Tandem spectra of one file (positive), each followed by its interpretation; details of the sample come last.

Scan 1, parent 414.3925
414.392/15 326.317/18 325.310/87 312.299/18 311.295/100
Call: Likely formula C25H52NO3 ([M]+, ion C25H52NO3+). Observed at 8.9 min.
Peak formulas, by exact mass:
  311.295: C20H39O2+
  325.310: C21H41O2+
  414.392: C25H52NO3+ precursor
Ranked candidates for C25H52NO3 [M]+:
  CCCCCCCCCCCCCCCCCC(=O)OCCC[N+](C)(C)CCO (in silico) (14%)
  not listed (86%)

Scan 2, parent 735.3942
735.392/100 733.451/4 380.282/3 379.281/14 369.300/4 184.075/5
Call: No formula scored well. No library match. Observed at 9.5 min.

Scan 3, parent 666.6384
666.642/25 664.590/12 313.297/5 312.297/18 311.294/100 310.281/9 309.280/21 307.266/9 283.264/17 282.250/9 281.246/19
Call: Tentative composition C42H84NO4+. Observed at 11.3 min.
Peak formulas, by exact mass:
  281.246: C18H33O2+
  283.264: C18H35O2+
  307.266: C20H35O2+
  309.280: C20H37O2+
  311.294: C20H39O2+
  666.642: C42H84NO4+ precursor
Ranked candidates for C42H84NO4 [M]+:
  dimethylbis[2-(octadecanoyloxy)ethyl]azanium, CCCCCCCCCCCCCCCCCC(=O)OCC[N+](C)(C)CCOC(=O)CCCCCCCCCCCCCCCCC (30%)
  not listed (70%)

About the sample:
Source given for the study: Homo sapiens
Mass spectrometer: maXis
Sample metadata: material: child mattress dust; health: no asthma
Data set: Mattress Dust
